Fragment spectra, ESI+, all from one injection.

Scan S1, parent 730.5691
ABUNDANT (> 40 %): 89.0596 [C4H9O2+], 133.0856 [C6H13O3+] | LESS ABUNDANT (10–40 %): 85.1011 [C6H13+], 177.1116 [C8H17O4+] | LOW ABUNDANCE (≤ 10 %): 83.0855 [C6H11+], 87.0438 [C4H7O2+], 97.1011 [C7H13+], 117.0906 [C6H13O2+], 713.5436
ID: Tentatively CCCCCCCCCCCCCCCOCCOCCOCCOCCOCCOCCOCCOCCOCCOCCOCCO or a related isomer (C37H76O12, [M+NH4]+). Class: Organooxygen compounds. Estimated probability 0.52. RT 448 s.
Chance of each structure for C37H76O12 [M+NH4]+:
CCCCCCCCCCCCCCCOCCOCCOCCOCCOCCOCCOCCOCCOCCOCCOCCO 0.41
not listed 0.59

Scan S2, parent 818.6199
ABUNDANT (> 40 %): 89.0595 [C4H9O2+], 133.0856 [C6H13O3+] | LESS ABUNDANT (10–40 %): 85.1011 [C6H13+], 87.0441 [C4H7O2+], 177.1119 [C8H17O4+] | LOW ABUNDANCE (≤ 10 %): 83.0854 [C6H11+], 97.1011 [C7H13+], 117.0908 [C6H13O2+]
ID: Tentatively CCCCCCCCCCCCCCCOCCOCCOCCOCCOCCOCCOCCOCCOCCOCCOCCOCCOCCO or a related isomer (C41H84O14, [M+NH4]+). Estimated probability 0.50. RT 446 s.
Chance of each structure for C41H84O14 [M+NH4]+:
CCCCCCCCCCCCCCCOCCOCCOCCOCCOCCOCCOCCOCCOCCOCCOCCOCCOCCO 0.50
not listed 0.50

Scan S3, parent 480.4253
ABUNDANT (> 40 %): 89.0596, 133.0857 | LESS ABUNDANT (10–40 %): 85.1011 [C6H13+], 239.1485 [C10H23O6+], 463.3984 [C26H55O6+] | LOW ABUNDANCE (≤ 10 %): 83.0855 [C6H11+], 97.1010 [C7H13+], 177.1118
ID: Tentatively 2-[2-[2-[2-(2-hexadecoxyethoxy)ethoxy]ethoxy]ethoxy]ethanol, CCCCCCCCCCCCCCCCOCCOCCOCCOCCOCCO or a related isomer (C26H54O6, [M+NH4]+). Estimated probability 0.56. RT 448 s.
Chance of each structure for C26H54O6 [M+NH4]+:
2-[2-[2-[2-(2-hexadecoxyethoxy)ethoxy]ethoxy]ethoxy]ethanol, CCCCCCCCCCCCCCCCOCCOCCOCCOCCOCCO 0.56
not listed 0.44

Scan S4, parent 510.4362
ABUNDANT (> 40 %): 85.1011 [C6H13+], 89.0596 | LESS ABUNDANT (10–40 %): 83.0855 [C6H11+], 87.0439 [C4H7O2+], 97.1010 [C7H13+], 99.1167 [C7H15+], 103.0752 [C5H11O2+], 117.0905 [C6H13O2+], 133.0858, 301.2730 | LOW ABUNDANCE (≤ 10 %): 87.0803 [C5H11O+], 111.1166 [C8H15+], 113.1321 [C8H17+], 139.1478 [C10H19+], 169.1945 [C12H25+], 175.1323 [C9H19O3+], 213.2204 [C14H29O+], 257.2469 [C16H33O2+], 493.4091 [C27H57O7+]
ID: Tentatively CCCCCCCCCCCCCCCOCCOCCOCCOCCOCCOCCO or a related isomer (C27H56O7, [M+NH4]+). Class: Organooxygen compounds. Estimated probability 0.52. RT 445 s.

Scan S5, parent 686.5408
ABUNDANT (> 40 %): 89.0596 [C4H9O2+] | LESS ABUNDANT (10–40 %): 85.1011 [C6H13+], 133.0856 [C6H13O3+] | LOW ABUNDANCE (≤ 10 %): 83.0855 [C6H11+], 87.0440 [C4H7O2+], 97.1011 [C7H13+], 117.0908 [C6H13O2+], 177.1118 [C8H17O4+]
ID: Tentatively CCCCCCCCCCCCCCCOCCOCCOCCOCCOCCOCCOCCOCCOCCOCCO or a related isomer (C35H72O11, [M+NH4]+). Class: Organooxygen compounds. Estimated probability 0.63. RT 449 s.
Chance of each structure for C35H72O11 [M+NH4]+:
CCCCCCCCCCCCCCCOCCOCCOCCOCCOCCOCCOCCOCCOCCOCCO 0.63
not listed 0.37

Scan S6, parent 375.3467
ABUNDANT (> 40 %): 89.0596 | LESS ABUNDANT (10–40 %): 85.1011 [C6H13+], 133.0854, 151.0961 [C6H15O4+] | LOW ABUNDANCE (≤ 10 %): 83.0854 [C6H11+], 97.1008 [C7H13+]
ID: Likely 2-[2-(2-hexadecoxyethoxy)ethoxy]ethanol, CCCCCCCCCCCCCCCCOCCOCCOCCO or a close isomer (C22H46O4, [M+H]+). Class: Organooxygen compounds. Estimated probability 0.71. RT 446 s.
Chance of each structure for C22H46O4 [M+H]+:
2-[2-(2-hexadecoxyethoxy)ethoxy]ethanol, CCCCCCCCCCCCCCCCOCCOCCOCCO 0.71
not listed 0.29

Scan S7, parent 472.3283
ABUNDANT (> 40 %): 89.0596 [C4H9O2+], 151.0963 [C6H15O4+], 375.3456 [C22H47O4+] | LESS ABUNDANT (10–40 %): 85.1012 [C6H13+], 133.0855 [C6H13O3+], 472.3328 [C22H50NO7S+ (precursor)] | LOW ABUNDANCE (≤ 10 %): 97.1010 [C7H13+], 107.0698 [C4H11O3+]
ID: Tentatively 2-[2-(2-hexadecoxyethoxy)ethoxy]ethyl hydrogen sulfate, CCCCCCCCCCCCCCCCOCCOCCOCCOS(=O)(=O)O or a related isomer (C22H46O7S, [M+NH4]+). Class: Organic sulfuric acids and derivatives. Estimated probability 0.65. RT 444 s.
Chance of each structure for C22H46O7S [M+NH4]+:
2-[2-(2-hexadecoxyethoxy)ethoxy]ethyl hydrogen sulfate, CCCCCCCCCCCCCCCCOCCOCCOCCOS(=O)(=O)O 0.65
not listed 0.35

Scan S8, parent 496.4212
ABUNDANT (> 40 %): 89.0595, 117.0908 [C6H13O2+] | LESS ABUNDANT (10–40 %): 85.1011 [C6H13+], 133.0854, 161.1165 [C8H17O3+], 479.3926 [C26H55O7+], 496.4207 [C26H58NO7+ (precursor)] | LOW ABUNDANCE (≤ 10 %): 87.0435 [C4H7O2+], 91.9062, 97.1013 [C7H13+], 122.8727, 171.9345, 177.1117, 196.0273, 202.7701, 233.8626, 257.2466 [C16H33O2+], 311.2047, 399.8841, 404.9487
ID: Ion C26H58NO7+, likely [M+NH4]+ of C26H54O7; structure open. A better scan would help confirm this. Estimated probability 0.76. RT 446 s.
Chance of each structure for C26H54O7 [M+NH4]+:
3,6,9,12,15,18-Hexaoxadotriacontan-1-ol, CCCCCCCCCCCCCCOCCOCCOCCOCCOCCOCCO 0.25
CCCCCCCCCCCCC(C)OCCOCCOCCOCCOCCOCCO (in silico) 0.05
not listed 0.70

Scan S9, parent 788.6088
ABUNDANT (> 40 %): 115.1116 [C7H15O+], 117.0907 [C6H13O2+], 173.1533 [C10H21O2+] | LESS ABUNDANT (10–40 %): 85.1013 [C6H13+], 89.0597 [C4H9O2+], 97.1009 [C7H13+], 133.0856 [C6H13O3+], 231.1950 [C13H27O3+] | LOW ABUNDANCE (≤ 10 %): 83.0856 [C6H11+], 87.0440 [C4H7O2+], 101.0960 [C6H13O+], 175.1328 [C9H19O3+], 257.2468 [C16H33O2+]
ID: Tentatively CCCCCCCCCCCCCCCCOCCOCCOCCOCCOCCOCCOCCOCCOCCOCCOCCOCCO or a related isomer (C40H82O13, [M+NH4]+). Class: Organooxygen compounds. A better scan would help confirm this. Estimated probability 0.51. RT 439 s.
Chance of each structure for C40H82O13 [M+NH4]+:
CCCCCCCCCCCCCCCCOCCOCCOCCOCCOCCOCCOCCOCCOCCOCCOCCOCCO 0.34
CCCCCCCCC(CCCCCC)COCCOCCOCCOCCOCCOCCOCCOCCOCCOCCOCCOCCO 0.04
CCCCCCCCCCCCC(CC)COCCOCCOCCOCCOCCOCCOCCOCCOCCOCCOCCOCCO 0.04
not listed 0.58

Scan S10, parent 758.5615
ABUNDANT (> 40 %): 115.0752 [C6H11O2+], 283.2624 [C18H35O2+] | LESS ABUNDANT (10–40 %): 89.0597 [C4H9O2+], 91.9040, 133.0857 [C6H13O3+] | LOW ABUNDANCE (≤ 10 %): 79.1056, 134.0393, 269.2458, 306.2719, 408.2188, 592.1123, 632.4058, 688.7631
ID: Ion formula probably C38H80NO13+. Estimated probability 0.64. RT 448 s.
Chance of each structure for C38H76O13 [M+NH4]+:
CCCCCCCCCCCCCCCC(=O)OCCOCCOCCOCCOCCOCCOCCOCCOCCOCCOCCO 0.17
CCCCCCCCCCCCOCCOCCOCCOCCOCCOCCOCCOCCOCCOCCOCCOC(=O)CCC 0.04
not listed 0.79

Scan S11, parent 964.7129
ABUNDANT (> 40 %): 85.1012 [C6H13+], 89.0595 [C4H9O2+] | LESS ABUNDANT (10–40 %): 87.0441 [C4H7O2+], 117.0904 [C6H13O2+], 133.0856 [C6H13O3+] | LOW ABUNDANCE (≤ 10 %): 83.0854 [C6H11+], 91.9032, 97.1009 [C7H13+], 99.1167 [C7H15+], 129.9186, 141.1634 [C10H21+], 154.0413, 177.1122 [C8H17O4+], 427.4775, 467.3376 [C27H47O6+], 673.6001, 731.5626
ID: Ion C48H102NO17+, likely [M+NH4]+ of C48H98O17; structure open. Estimated probability 0.78. RT 449 s.
Chance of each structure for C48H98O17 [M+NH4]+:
CCCCCCCCCCOCC(C)OCC(C)OCC(C)OCC(C)OCC(C)OCC(C)OCCOCCOCCOCCOCCOCCOCCOCCOCCOCCO (in silico) 0.19
not listed 0.81

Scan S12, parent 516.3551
ABUNDANT (> 40 %): 89.0596 [C4H9O2+], 133.0856 [C6H13O3+], 419.3722 [C24H51O5+] | LESS ABUNDANT (10–40 %): 85.1011 [C6H13+], 195.1223 [C8H19O5+] | LOW ABUNDANCE (≤ 10 %): 97.1011 [C7H13+], 107.0701 [C4H11O3+], 151.0962 [C6H15O4+], 177.1118 [C8H17O4+]
ID: Tentatively CCCCCCCCCCCCCCCCOCCOCCOCCOCCOS(=O)(=O)O or a related isomer (C24H50O8S, [M+NH4]+). Estimated probability 0.66. RT 447 s.
Chance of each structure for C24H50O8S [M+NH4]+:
CCCCCCCCCCCCCCCCOCCOCCOCCOCCOS(=O)(=O)O 0.66
not listed 0.34

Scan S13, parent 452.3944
ABUNDANT (> 40 %): 89.0596, 133.0856 | LESS ABUNDANT (10–40 %): 85.1012 [C6H13+], 239.1485 [C10H23O6+], 435.3672 [C24H51O6+] | LOW ABUNDANCE (≤ 10 %): 97.1010 [C7H13+], 151.0958 [C6H15O4+], 177.1119
ID: Tentatively CCCCCCCCCCCCCCOCCOCCOCCOCCOCCO or a related isomer (C24H50O6, [M+NH4]+). Class: Organooxygen compounds. Estimated probability 0.54. RT 441 s.
Chance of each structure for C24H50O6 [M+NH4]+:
CCCCCCCCCCCCCCOCCOCCOCCOCCOCCO 0.54
not listed 0.46

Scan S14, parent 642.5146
ABUNDANT (> 40 %): 85.1011 [C6H13+] | LESS ABUNDANT (10–40 %): 89.0596 [C4H9O2+], 99.1167 [C7H15+], 117.0908 [C6H13O2+], 133.0856 [C6H13O3+], 141.1634 [C10H21+] | LOW ABUNDANCE (≤ 10 %): 83.0856 [C6H11+], 87.0440 [C4H7O2+], 97.1009 [C7H13+], 101.0960 [C6H13O+], 111.1165 [C8H15+], 177.1116 [C8H17O4+], 195.1226 [C8H19O5+], 199.2048 [C13H27O+], 233.1748 [C12H25O4+], 253.1635 [C11H25O6+], 257.2473 [C16H33O2+], 642.5151 [C33H72NO10+ (precursor)]
ID: Ion C33H72NO10+, likely [M+NH4]+ of C33H68O10; structure open. Class: Organooxygen compounds. Estimated probability 0.80. RT 445 s.
Chance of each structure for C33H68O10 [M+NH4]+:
CCCCCCCCCCOCC(C)OCC(C)OCC(C)OCC(C)OCC(C)OCCOCCOCCOCCO (in silico) 0.19
not listed 0.81

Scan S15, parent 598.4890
ABUNDANT (> 40 %): 85.1011 [C6H13+], 89.0596 | LESS ABUNDANT (10–40 %): 83.0855 [C6H11+], 87.0441 [C4H7O2+], 97.1010 [C7H13+], 99.1168 [C7H15+], 103.0751 [C5H11O2+], 117.0909 [C6H13O2+], 133.0856, 301.2727 [C18H37O3+] | LOW ABUNDANCE (≤ 10 %): 87.0804 [C5H11O+], 111.1167 [C8H15+], 113.1318 [C8H17+], 131.1066 [C7H15O2+], 161.1170 [C8H17O3+], 169.1945 [C12H25+], 175.1324 [C9H19O3+], 177.1115, 213.2204 [C14H29O+], 257.2478 [C16H33O2+]
ID: Ion C31H68NO9+, likely [M+NH4]+ of C31H64O9; structure open. Class: Organooxygen compounds. Estimated probability 0.99. RT 440 s.
Chance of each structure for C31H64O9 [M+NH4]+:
CCCCCCCCCCCCOCCOCCOCCOCCOCCOCCOCCOCCOC(C)C 0.09
CCCCCCCCCCCCOCC(C)OCC(C)OCC(C)OCCOCCOCCOCCOCCO 0.04
not listed 0.87

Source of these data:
Source given for the study: Homo sapiens
Mass spectrometer: Q Exactive
Preparation in this study: Surfaces swabbed about 1 min with ethanol-moistened swabs; metabolites extracted with ethanol; analysed by LC-MS on a Q Exactive.
Setting: house
Extract: ethanol
Material: surface swab
Study: Homechem LCMS data
